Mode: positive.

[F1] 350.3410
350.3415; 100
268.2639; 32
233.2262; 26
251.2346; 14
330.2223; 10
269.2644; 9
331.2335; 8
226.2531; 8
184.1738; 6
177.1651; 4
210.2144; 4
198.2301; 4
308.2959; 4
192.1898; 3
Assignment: Ion formula probably C23H44NO+. Eluted at 9.0 min.
Assigned peaks: m/z 226.2531 C15H32N+ | m/z 233.2262 C17H29+ | m/z 268.2639 C17H34NO+ | m/z 308.2959 C20H38NO+ | m/z 350.3415 precursor

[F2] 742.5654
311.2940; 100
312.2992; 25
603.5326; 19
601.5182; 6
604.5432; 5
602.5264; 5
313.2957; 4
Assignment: Tentatively CCCCCCCCCCCCCCCCCC(=O)OCCOCCOCCOCCOCCOCCOCCOCCOCCOCCO or a related isomer (C38H76O12, [M+NH4]+). Eluted at 9.0 min.
Ranked candidates for C38H76O12 [M+NH4]+: CCCCCCCCCCCCCCCCCC(=O)OCCOCCOCCOCCOCCOCCOCCOCCOCCOCCO (65%) | not listed (35%)
Assigned peaks: m/z 311.2940 C20H39O2+

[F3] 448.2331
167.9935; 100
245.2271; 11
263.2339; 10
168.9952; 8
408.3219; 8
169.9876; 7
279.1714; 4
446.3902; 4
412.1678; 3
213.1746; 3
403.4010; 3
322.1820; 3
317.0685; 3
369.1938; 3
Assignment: Likely formula C25H37NO2S2 ([M+H]+, ion C25H38NO2S2+). Eluted at 9.0 min.
Ranked candidates for C25H37NO2S2 [M+H]+: CCCCCCC(O)CC=CCCCCCCCC(=O)Sc1nc2ccccc2s1 (in silico) (19%) | not listed (81%)
Assigned peaks: m/z 167.9935 C7H6NS2+ | m/z 245.2271 C18H29+

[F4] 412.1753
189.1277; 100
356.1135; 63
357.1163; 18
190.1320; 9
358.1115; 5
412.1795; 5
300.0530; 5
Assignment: Likely metal adduct ion. Eluted at 9.0 min.

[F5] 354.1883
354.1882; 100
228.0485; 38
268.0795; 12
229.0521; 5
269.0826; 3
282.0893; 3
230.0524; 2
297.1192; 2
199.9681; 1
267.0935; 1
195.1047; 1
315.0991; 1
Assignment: Ion formula probably C22H28NOS+. Eluted at 9.1 min.
Assigned peaks: m/z 228.0485 C13H10NOS+ | m/z 268.0795 C16H14NOS+ | m/z 354.1882 precursor

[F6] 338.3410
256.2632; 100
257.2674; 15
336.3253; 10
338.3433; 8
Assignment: Likely N-cyclohexylhexadecanamide, CCCCCCCCCCCCCCCC(=O)NC1CCCCC1 or a close isomer (C22H43NO, [M+H]+). Likely class: Fatty Acyls. Eluted at 9.1 min.
Ranked candidates for C22H43NO [M+H]+: N-cyclohexylhexadecanamide, CCCCCCCCCCCCCCCC(=O)NC1CCCCC1 (74%) | not listed (26%)
Assigned peaks: m/z 256.2632 C16H34NO+ | m/z 338.3433 precursor

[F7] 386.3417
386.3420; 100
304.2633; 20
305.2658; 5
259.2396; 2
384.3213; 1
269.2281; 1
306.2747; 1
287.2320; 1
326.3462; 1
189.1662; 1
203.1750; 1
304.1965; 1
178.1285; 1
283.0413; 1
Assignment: Ion formula probably C26H44NO+. This scan alone may not settle the call. Eluted at 9.1 min.
Assigned peaks: m/z 304.2633 C20H34NO+ | m/z 386.3420 precursor

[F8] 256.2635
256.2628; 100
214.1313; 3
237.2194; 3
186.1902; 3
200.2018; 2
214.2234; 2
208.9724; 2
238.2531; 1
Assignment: Ion formula probably C16H34NO+. Eluted at 9.1 min.

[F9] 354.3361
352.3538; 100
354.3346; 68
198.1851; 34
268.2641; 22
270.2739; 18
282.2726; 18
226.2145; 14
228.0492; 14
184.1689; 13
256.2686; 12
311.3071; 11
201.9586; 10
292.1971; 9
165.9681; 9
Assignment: Ion formula probably C22H44NO2+. Much of the strong signal is not assigned to this ion. Eluted at 9.2 min.

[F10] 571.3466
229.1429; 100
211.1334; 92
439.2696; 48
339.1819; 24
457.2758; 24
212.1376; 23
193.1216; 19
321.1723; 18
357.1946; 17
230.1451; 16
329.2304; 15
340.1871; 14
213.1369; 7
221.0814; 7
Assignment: Ion formula probably C30H51O10+. Eluted at 9.2 min.
Assigned peaks: m/z 193.1216 C12H17O2+ | m/z 211.1334 C12H19O3+ | m/z 221.0814 C12H13O4+ | m/z 229.1429 C12H21O4+ | m/z 329.2304 C18H33O5+ | m/z 340.1871 C18H28O6+• | m/z 439.2696 C24H39O7+

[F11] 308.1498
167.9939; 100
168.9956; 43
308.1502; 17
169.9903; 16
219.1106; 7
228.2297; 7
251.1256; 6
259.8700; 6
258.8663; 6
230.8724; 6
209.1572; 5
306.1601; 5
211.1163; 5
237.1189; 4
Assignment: Ion formula probably C17H26NS2+. This scan alone may not settle the call. Eluted at 9.2 min.
Ranked candidates for C17H25NS2 [M+H]+: 2-decylsulfanyl-1,3-benzothiazole, CCCCCCCCCCSc1nc2ccccc2s1 (24%) | not listed (76%)
Assigned peaks: m/z 167.9939 C7H6NS2+ | m/z 308.1502 precursor

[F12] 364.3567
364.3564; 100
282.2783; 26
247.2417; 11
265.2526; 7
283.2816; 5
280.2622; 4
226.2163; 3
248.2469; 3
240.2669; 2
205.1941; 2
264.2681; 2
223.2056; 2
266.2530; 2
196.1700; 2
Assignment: A weak lead: FA 18:1 amide of cyclohexylamine, C24H45NO, [M+H]+. Eluted at 9.2 min.
Assigned peaks: m/z 196.1700 C12H22NO+ | m/z 205.1941 C15H25+ | m/z 223.2056 C15H27O+ | m/z 226.2163 C14H28NO+ | m/z 247.2417 C18H31+ | m/z 264.2681 C18H34N+ | m/z 265.2526 C18H33O+ | m/z 280.2622 C18H34NO+ | m/z 282.2783 C18H36NO+ | m/z 364.3564 precursor

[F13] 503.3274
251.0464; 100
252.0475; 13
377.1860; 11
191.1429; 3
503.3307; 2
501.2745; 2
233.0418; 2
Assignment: Likely formula C30H47O4P ([M+H]+, ion C30H48O4P+). This scan alone may not settle the call. Eluted at 9.2 min.
Ranked candidates for C30H47O4P [M+H]+: bis(4-nonylphenyl) hydrogen phosphate, CCCCCCCCCc1ccc(OP(=O)(O)Oc2ccc(CCCCCCCCC)cc2)cc1 (28%) | dinonyl (2-phenylphenyl) phosphate, CCCCCCCCCOP(=O)(OCCCCCCCCC)Oc1ccccc1-c1ccccc1 (10%) | 2-heptylundecyl diphenyl phosphate, CCCCCCCCCC(CCCCCCC)COP(=O)(Oc1ccccc1)Oc1ccccc1 (4%) | not listed (58%)
Assigned peaks: m/z 251.0464 C12H12O4P+ | m/z 377.1860 C21H30O4P+ | m/z 503.3307 precursor

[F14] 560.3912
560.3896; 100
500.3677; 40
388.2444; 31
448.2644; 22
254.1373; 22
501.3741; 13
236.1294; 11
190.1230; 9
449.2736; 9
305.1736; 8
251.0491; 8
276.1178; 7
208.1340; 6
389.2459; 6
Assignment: Likely formula C31H55NO6 ([M+Na]+, ion C31H55NNaO6+). Eluted at 9.3 min.
Assigned peaks: m/z 190.1230 C12H16NO+ | m/z 208.1340 C12H18NO2+ | m/z 254.1373 C13H20NO4+ | m/z 305.1736 C18H25O4+ | m/z 388.2444 C21H35NNaO4+ | m/z 448.2644 C23H39NNaO6+ | m/z 449.2736 C23H40NNaO6+• | m/z 560.3896 precursor

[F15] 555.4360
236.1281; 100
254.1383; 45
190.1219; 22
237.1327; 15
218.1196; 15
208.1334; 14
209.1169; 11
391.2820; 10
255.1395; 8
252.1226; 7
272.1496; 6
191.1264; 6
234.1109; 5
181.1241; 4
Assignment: Likely formula C31H55NO6 ([M+NH4]+, ion C31H59N2O6+). This ion alone may not settle the call. Eluted at 9.3 min.
Assigned peaks: m/z 190.1219 C12H16NO+ | m/z 208.1334 C12H18NO2+ | m/z 209.1169 C12H17O3+ | m/z 236.1281 C13H18NO3+ | m/z 252.1226 C13H18NO4+ | m/z 254.1383 C13H20NO4+ | m/z 272.1496 C13H22NO5+

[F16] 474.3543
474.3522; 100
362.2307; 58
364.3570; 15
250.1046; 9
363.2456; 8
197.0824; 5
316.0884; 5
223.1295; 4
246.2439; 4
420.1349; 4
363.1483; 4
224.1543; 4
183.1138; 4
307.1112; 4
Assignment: Ion formula probably C27H49NNaO4+. This ion alone may not settle the call. Eluted at 9.3 min.
Assigned peaks: m/z 223.1295 C11H20NaO3+ | m/z 250.1046 C11H17NNaO4+ | m/z 362.2307 C19H33NNaO4+ | m/z 364.3570 C24H46NO+ | m/z 474.3522 precursor

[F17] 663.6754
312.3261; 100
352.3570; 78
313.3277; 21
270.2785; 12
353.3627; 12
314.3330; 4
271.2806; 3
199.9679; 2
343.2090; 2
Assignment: Ion formula probably C43H87N2O2+. Eluted at 9.3 min.
Assigned peaks: m/z 270.2785 C17H36NO+ | m/z 312.3261 C20H42NO+ | m/z 352.3570 C23H46NO+

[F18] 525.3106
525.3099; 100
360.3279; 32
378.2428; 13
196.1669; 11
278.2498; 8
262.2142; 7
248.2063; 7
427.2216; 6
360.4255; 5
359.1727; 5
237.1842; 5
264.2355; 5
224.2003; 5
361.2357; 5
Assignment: Ion formula probably C30H47NaO4P+. This ion alone may not settle the call. Eluted at 9.4 min.

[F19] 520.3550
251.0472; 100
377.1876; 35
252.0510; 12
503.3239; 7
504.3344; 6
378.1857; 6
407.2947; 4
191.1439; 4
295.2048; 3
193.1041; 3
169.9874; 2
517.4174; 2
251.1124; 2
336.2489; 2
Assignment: Ion formula probably C30H51NO4P+. Likely class: Organic phosphoric acids and derivatives. Eluted at 9.4 min.
Ranked candidates for C30H47O4P [M+NH4]+: bis(4-nonylphenyl) hydrogen phosphate, CCCCCCCCCc1ccc(OP(=O)(O)Oc2ccc(CCCCCCCCC)cc2)cc1 (32%) | bis(2-nonylphenyl) hydrogen phosphate, CCCCCCCCCc1ccccc1OP(=O)(O)Oc1ccccc1CCCCCCCCC (6%) | not listed (62%)
Assigned peaks: m/z 251.0472 C12H12O4P+ | m/z 377.1876 C21H30O4P+

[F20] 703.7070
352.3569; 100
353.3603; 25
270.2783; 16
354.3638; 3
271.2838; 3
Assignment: Possibly a dimer of the ion at 352.3569. Candidate ion formulas, none certain: C46H91N2O2+, score 0.27. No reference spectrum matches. Eluted at 9.4 min.

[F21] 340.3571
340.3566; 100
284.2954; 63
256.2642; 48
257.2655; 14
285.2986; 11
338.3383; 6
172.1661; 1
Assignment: Ion formula probably C22H46NO+. The call may need more than this one scan. Eluted at 9.4 min.
Assigned peaks: m/z 256.2642 C16H34NO+ | m/z 284.2954 C18H38NO+ | m/z 340.3566 precursor

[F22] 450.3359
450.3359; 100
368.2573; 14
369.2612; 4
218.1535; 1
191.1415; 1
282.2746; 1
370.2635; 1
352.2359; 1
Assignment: Ion formula probably C30H44NO2+. Eluted at 9.4 min.
Assigned peaks: m/z 218.1535 C14H20NO+ | m/z 368.2573 C24H34NO2+ | m/z 450.3359 precursor

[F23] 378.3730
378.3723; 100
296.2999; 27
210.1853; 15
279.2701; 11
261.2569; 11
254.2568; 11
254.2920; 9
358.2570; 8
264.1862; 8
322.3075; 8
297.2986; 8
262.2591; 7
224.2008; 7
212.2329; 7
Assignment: The ion is C25H48NO+. This scan alone may not settle the call. Eluted at 9.5 min.

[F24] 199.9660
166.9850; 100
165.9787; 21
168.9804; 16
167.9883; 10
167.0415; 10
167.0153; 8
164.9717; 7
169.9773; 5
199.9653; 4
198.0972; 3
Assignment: Likely formula C7H5NS3 ([M+H]+, ion C7H6NS3+). This scan alone may not settle the call. Eluted at 9.6 min.
Ranked candidates for C7H5NS3 [M+H]+: 2-(disulfanyl)-1,3-benzothiazole, SSc1nc2ccccc2s1 (21%) | not listed (79%)
Assigned peaks: m/z 165.9787 C7H4NS2+ | m/z 166.9850 C7H5NS2+• | m/z 199.9653 precursor

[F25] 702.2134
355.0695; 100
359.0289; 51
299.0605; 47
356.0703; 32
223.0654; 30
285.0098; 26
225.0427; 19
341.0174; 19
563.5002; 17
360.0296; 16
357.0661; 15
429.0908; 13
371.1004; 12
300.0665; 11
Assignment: Likely siloxane background ion. Eluted at 9.6 min.

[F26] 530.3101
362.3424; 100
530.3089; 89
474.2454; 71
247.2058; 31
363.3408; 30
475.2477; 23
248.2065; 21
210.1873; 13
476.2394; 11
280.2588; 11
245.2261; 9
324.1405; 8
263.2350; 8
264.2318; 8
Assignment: Formula: undetermined. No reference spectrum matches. Eluted at 9.6 min.

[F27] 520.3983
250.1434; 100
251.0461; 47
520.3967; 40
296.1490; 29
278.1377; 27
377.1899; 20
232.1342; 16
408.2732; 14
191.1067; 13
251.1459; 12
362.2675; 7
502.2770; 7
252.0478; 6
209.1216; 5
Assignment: Ion formula probably C31H54NO5+. This scan alone may not settle the call. Eluted at 9.6 min.
Assigned peaks: m/z 191.1067 C12H15O2+ | m/z 250.1434 C14H20NO3+ | m/z 278.1377 C15H20NO4+ | m/z 296.1490 C15H22NO5+ | m/z 362.2675 C22H36NO3+ | m/z 408.2732 C23H38NO5+ | m/z 520.3967 precursor

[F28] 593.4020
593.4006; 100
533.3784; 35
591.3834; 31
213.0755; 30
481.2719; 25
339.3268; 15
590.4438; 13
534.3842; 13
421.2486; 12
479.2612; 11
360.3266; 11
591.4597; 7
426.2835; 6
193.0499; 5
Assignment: Ion formula probably C32H58NaO8+. This scan alone may not settle the call. Eluted at 9.6 min.

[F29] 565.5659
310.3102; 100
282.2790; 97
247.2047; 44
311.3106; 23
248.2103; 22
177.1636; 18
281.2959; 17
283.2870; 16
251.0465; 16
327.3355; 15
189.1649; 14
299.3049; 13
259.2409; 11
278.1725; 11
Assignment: Likely N-[2-(hexadecanoylamino)ethyl]octadecanamide, CCCCCCCCCCCCCCCCCC(=O)NCCNC(=O)CCCCCCCCCCCCCCC or a close isomer (C36H72N2O2, [M+H]+). Likely class: Fatty Acyls. Eluted at 9.6 min.
Ranked candidates for C36H72N2O2 [M+H]+: N-[2-(hexadecanoylamino)ethyl]octadecanamide, CCCCCCCCCCCCCCCCCC(=O)NCCNC(=O)CCCCCCCCCCCCCCC (72%) | not listed (28%)
Assigned peaks: m/z 177.1636 C13H21+ | m/z 247.2047 C17H27O+ | m/z 259.2409 C19H31+ | m/z 281.2959 C18H37N2+ | m/z 282.2790 C18H36NO+ | m/z 299.3049 C18H39N2O+ | m/z 310.3102 C20H40NO+ | m/z 327.3355 C20H43N2O+

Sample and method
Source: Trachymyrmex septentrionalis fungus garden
Mass spectrometer: maXis
Extract: dichloromethane/methanol
Method: C18 reversed phase, ESI, maXis Q-TOF
Material: fungus garden
Project: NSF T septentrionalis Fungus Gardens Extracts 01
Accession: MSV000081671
